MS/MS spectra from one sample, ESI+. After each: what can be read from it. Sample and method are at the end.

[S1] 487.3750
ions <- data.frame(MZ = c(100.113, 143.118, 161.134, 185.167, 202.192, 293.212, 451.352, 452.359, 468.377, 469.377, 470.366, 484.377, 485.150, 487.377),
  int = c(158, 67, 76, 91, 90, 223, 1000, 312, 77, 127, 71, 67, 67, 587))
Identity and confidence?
Mass differences fit 2 H2O to 451.352. By mass alone: 100.113 C6H14N+. Formula candidates: C26H51N2O6+, score 0.15. RT = 4.5 min

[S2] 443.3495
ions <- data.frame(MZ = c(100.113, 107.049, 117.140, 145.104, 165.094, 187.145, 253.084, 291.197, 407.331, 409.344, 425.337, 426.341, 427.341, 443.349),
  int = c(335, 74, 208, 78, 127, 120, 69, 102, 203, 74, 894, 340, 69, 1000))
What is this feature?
Tentative composition C29H47O3+. This spectrum alone may not be enough to confirm it. RT = 4.5 min

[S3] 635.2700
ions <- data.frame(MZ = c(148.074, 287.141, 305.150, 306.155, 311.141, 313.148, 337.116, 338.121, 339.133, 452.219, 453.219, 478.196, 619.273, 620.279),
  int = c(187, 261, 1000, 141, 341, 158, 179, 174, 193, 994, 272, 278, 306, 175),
  ann = c(NA, "C16H19N2O3+", NA, NA, "C18H19N2O3+", NA, NA, NA, NA, NA, NA, "C26H28N3O6+", NA, NA))
Best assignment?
Ion C33H39N4O9+, likely [M+H]+ of C33H38N4O9; structure open. (p = 0.80). RT = 3.5 min

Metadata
Species: Ceratotherium simum simum
MS platform: maXis
Study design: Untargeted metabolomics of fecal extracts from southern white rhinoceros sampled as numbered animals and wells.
Sample: extract: methanol; material: feces; method: C18 RP-UHPLC, positive mode, Bruker maXis Impact
Title: SD Zoo - TheWilds - Maxis
